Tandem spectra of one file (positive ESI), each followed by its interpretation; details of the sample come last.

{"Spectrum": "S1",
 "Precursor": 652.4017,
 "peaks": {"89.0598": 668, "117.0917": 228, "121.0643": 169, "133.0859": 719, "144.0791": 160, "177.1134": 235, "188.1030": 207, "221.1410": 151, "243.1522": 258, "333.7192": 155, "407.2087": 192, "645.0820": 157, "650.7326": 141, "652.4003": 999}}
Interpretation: Best ion formula, uncertain: C35H58NO10+. The call may need more than this one scan. Confidence 0.56. Retention time: 6.1 min.

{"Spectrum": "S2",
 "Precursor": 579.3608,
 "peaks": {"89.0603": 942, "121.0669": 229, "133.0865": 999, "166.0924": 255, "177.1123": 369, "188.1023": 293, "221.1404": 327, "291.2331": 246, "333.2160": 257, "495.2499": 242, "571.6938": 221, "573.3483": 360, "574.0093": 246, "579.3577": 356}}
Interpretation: Fragments with one fitting formula: 133.0865 C6H13O3+, 89.0603 C4H9O2+. Often a marker: 133.0865 (polyethylene glycol unit), 89.0603 (polyethylene glycol unit); isomers are possible. Retention time: 6.1 min.

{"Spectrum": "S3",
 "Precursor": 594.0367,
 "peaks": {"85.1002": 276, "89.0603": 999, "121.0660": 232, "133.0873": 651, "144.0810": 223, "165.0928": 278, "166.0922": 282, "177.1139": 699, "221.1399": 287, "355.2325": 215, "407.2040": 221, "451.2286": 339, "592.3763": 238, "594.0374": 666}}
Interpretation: Fragments with one fitting formula: 144.0810 C10H10N+, 89.0603 C4H9O2+, 85.1002 C6H13+. Often a marker: 89.0603 (polyethylene glycol unit); isomers are possible. Retention time: 6.2 min.

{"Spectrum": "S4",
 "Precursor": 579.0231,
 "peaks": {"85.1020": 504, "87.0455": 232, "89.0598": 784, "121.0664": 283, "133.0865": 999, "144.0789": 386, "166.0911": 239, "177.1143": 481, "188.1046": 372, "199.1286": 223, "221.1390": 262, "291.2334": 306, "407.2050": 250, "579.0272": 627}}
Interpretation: Fragments with one fitting formula: 133.0865 C6H13O3+, 89.0598 C4H9O2+, 85.1020 C6H13+. Often a marker: 133.0865 (polyethylene glycol unit), 89.0598 (polyethylene glycol unit); isomers are possible. Retention time: 6.2 min.

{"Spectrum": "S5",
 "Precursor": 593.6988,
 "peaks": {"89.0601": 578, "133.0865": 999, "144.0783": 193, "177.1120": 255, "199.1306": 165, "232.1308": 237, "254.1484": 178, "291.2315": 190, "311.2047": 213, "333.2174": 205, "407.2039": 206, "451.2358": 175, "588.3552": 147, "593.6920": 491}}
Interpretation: Fragments with one fitting formula: 133.0865 C6H13O3+, 89.0601 C4H9O2+. Often a marker: 133.0865 (polyethylene glycol unit), 89.0601 (polyethylene glycol unit); isomers are possible. Retention time: 6.2 min.

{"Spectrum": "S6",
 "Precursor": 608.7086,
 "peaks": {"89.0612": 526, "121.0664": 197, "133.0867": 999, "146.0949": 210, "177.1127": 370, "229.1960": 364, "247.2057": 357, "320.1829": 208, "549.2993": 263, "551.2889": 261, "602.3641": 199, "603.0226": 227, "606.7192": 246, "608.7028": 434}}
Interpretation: No confident match or formula. Retention time: 6.2 min.

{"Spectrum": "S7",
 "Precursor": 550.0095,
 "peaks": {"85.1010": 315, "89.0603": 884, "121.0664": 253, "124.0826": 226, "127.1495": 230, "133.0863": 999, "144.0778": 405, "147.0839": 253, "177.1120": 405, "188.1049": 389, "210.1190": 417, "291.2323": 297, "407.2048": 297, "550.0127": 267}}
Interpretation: Fragments with one fitting formula: 133.0863 C6H13O3+, 89.0603 C4H9O2+, 85.1010 C6H13+. Often a marker: 133.0863 (polyethylene glycol unit), 89.0603 (polyethylene glycol unit); isomers are possible. Retention time: 6.2 min.

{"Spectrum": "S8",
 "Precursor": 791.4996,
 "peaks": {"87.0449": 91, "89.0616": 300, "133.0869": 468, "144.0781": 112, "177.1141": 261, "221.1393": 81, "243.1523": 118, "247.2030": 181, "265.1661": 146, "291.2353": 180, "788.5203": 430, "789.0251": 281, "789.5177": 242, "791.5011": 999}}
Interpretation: Fragments with one fitting formula: 87.0449 C4H7O2+. Retention time: 6.2 min.

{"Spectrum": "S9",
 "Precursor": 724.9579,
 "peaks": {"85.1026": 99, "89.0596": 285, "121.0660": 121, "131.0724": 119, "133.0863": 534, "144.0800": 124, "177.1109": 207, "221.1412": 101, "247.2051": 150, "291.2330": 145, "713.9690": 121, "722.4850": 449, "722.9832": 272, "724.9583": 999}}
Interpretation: Fragments with one fitting formula: 144.0800 C10H10N+, 133.0863 C6H13O3+, 89.0596 C4H9O2+. Often a marker: 133.0863 (polyethylene glycol unit), 89.0596 (polyethylene glycol unit); isomers are possible. Retention time: 6.2 min.

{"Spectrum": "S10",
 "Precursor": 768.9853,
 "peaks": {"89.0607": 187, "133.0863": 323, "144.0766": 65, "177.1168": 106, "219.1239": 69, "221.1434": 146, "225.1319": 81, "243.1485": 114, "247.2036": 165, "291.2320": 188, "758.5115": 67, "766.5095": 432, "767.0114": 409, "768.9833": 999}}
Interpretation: Fragments with one fitting formula: 133.0863 C6H13O3+. Often a marker: 133.0863 (polyethylene glycol unit); isomers are possible. Retention time: 6.2 min.

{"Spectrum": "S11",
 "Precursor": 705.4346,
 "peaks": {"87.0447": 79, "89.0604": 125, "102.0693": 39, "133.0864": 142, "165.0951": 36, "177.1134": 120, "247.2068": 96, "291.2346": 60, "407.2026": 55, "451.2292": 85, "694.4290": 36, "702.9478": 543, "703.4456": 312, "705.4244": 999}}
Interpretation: Fragments with one fitting formula: 133.0864 C6H13O3+, 89.0604 C4H9O2+, 87.0447 C4H7O2+. Often a marker: 133.0864 (polyethylene glycol unit), 89.0604 (polyethylene glycol unit); isomers are possible. Retention time: 6.2 min.

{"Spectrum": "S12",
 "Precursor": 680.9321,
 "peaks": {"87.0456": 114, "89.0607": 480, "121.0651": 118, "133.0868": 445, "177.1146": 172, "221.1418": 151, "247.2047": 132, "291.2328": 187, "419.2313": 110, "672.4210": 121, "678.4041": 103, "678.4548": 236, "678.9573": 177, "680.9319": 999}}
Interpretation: Fragments with one fitting formula: 121.0651 C8H9O+. Retention time: 6.2 min.

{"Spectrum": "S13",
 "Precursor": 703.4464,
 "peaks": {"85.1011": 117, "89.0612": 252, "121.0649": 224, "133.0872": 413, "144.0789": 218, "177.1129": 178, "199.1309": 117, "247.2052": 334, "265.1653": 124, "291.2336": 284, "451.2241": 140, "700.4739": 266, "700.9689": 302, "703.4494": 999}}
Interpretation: Fragments with one fitting formula: 121.0649 C8H9O+, 85.1011 C6H13+. Retention time: 6.2 min.

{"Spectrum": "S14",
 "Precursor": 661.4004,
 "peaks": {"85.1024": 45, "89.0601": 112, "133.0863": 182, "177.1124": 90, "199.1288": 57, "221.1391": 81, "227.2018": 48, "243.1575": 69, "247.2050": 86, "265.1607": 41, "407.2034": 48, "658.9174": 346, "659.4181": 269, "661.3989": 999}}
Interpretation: Fragment formulas: 247.2050 C17H27O+, 243.1575 C13H23O4+, 221.1391 C10H21O5+, 177.1124 C8H17O4+, 133.0863 C6H13O3+, 89.0601 C4H9O2+. Best ion formula, uncertain: C30H61O15+. Retention time: 6.2 min.

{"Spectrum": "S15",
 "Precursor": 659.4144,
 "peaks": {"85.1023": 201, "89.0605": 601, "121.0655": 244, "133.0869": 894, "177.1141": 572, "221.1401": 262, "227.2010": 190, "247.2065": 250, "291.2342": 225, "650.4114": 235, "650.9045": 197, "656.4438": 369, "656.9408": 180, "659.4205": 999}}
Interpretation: Fragments with one fitting formula: 121.0655 C8H9O+, 89.0605 C4H9O2+. Often a marker: 89.0605 (polyethylene glycol unit); isomers are possible. Retention time: 6.2 min.

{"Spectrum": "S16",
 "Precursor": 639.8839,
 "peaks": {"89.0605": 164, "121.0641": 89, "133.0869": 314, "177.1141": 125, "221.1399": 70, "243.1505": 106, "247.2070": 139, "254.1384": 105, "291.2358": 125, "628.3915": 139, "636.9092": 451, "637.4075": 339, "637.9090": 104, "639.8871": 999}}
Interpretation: Fragments with one fitting formula: 89.0605 C4H9O2+. Often a marker: 89.0605 (polyethylene glycol unit); isomers are possible. Retention time: 6.2 min.

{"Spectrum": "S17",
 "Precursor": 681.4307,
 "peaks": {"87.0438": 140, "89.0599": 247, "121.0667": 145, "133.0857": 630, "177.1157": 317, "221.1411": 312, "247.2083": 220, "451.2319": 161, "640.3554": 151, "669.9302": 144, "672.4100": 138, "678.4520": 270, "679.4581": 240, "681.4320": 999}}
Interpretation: Fragments with one fitting formula: 89.0599 C4H9O2+, 87.0438 C4H7O2+. Often a marker: 89.0599 (polyethylene glycol unit); isomers are possible. Retention time: 6.2 min.

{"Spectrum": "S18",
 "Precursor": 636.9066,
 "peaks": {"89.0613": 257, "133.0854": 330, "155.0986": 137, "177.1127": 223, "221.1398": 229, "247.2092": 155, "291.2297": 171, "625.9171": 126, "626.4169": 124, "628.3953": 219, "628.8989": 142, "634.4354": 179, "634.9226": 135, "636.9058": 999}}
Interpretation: Unassigned. Retention time: 6.2 min.

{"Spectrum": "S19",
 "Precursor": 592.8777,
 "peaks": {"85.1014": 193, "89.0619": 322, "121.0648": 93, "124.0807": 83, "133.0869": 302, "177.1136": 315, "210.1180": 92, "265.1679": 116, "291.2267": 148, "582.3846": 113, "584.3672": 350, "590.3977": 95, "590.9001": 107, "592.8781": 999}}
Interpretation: Fragments with one fitting formula: 121.0648 C8H9O+, 85.1014 C6H13+. Retention time: 6.3 min.

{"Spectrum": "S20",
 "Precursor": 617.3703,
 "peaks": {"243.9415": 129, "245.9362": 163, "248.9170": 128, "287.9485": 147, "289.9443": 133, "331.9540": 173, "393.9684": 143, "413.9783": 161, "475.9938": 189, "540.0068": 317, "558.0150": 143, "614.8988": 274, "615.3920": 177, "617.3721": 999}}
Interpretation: Unknown. Retention time: 6.3 min.

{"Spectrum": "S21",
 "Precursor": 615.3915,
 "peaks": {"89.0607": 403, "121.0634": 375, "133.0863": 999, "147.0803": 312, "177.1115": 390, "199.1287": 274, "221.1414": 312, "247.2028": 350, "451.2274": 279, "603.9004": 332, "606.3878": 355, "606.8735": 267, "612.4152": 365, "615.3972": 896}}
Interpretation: Best ion formula, uncertain: C29H59O13+. This scan alone may not settle the call. Retention time: 6.3 min.

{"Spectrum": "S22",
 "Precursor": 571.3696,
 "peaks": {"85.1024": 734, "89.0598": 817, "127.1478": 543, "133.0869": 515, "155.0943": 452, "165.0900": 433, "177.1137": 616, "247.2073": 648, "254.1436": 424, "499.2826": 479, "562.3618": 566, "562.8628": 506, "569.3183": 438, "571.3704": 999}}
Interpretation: Ion formula C27H55O12+; adduct and structure open. This scan alone may not settle the call. Retention time: 6.3 min.

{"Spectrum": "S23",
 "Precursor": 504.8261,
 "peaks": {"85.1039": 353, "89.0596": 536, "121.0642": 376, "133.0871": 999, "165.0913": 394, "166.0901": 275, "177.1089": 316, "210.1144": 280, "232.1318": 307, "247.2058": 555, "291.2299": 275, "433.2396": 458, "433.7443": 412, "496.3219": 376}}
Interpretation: Fragments with one fitting formula: 89.0596 C4H9O2+. Often a marker: 89.0596 (polyethylene glycol unit); isomers are possible. Retention time: 6.3 min.

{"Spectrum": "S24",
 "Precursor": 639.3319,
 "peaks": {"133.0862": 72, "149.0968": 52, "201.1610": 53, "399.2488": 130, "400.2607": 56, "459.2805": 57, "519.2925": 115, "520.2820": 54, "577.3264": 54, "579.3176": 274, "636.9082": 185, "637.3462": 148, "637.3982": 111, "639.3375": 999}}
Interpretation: Best ion formula, uncertain: C31H52NaO12+. This scan alone may not settle the call. Retention time: 6.3 min.

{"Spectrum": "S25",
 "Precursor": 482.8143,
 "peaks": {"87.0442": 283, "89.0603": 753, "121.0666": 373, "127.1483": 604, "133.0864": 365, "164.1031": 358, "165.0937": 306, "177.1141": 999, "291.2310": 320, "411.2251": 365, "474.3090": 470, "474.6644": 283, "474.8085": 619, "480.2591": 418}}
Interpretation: Fragments with one fitting formula: 133.0864 C6H13O3+, 127.1483 C9H19+, 89.0603 C4H9O2+, 87.0442 C4H7O2+. Often a marker: 133.0864 (polyethylene glycol unit), 89.0603 (polyethylene glycol unit); isomers are possible. Retention time: 6.3 min.

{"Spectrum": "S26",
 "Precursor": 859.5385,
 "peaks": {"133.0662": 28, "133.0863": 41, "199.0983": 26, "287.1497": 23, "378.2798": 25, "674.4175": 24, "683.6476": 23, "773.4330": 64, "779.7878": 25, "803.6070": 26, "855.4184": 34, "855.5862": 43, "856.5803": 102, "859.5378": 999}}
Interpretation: Best ion formula, uncertain: C43H80NaO15+. This scan alone may not settle the call. Retention time: 6.3 min.

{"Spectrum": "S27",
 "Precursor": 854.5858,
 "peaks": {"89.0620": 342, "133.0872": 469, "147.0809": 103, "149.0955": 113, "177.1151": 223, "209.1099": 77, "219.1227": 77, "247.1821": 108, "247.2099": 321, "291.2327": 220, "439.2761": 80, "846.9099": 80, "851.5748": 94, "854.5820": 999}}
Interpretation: Best ion formula, uncertain: C43H84NO15+. This scan alone may not settle the call. Retention time: 6.3 min.

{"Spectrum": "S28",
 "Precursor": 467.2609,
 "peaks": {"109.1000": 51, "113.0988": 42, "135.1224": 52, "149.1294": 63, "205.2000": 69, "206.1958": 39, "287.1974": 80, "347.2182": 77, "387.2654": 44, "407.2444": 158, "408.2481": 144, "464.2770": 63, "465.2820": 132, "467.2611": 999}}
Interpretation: Losses from the precursor: C6H12O6 to 287.1974. Best ion formula, uncertain: C23H40NaO8+. Retention time: 6.3 min.

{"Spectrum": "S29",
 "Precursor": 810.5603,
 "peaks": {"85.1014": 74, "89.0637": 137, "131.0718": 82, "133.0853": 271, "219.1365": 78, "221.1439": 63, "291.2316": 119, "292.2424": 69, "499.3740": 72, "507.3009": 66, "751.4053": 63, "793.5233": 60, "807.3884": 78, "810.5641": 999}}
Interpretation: Fragments with one fitting formula: 85.1014 C6H13+. Retention time: 6.3 min.

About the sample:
Source: Homo sapiens
Instrument: maXis impact HD
Study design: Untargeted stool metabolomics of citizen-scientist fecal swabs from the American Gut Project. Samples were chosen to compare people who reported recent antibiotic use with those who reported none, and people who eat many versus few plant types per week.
Extract: 90% ethanol-water
Method: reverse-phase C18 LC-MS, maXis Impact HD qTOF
Material: stool (fecal swab)
Dataset: American Gut Phase 1 - Metabolomics
Repository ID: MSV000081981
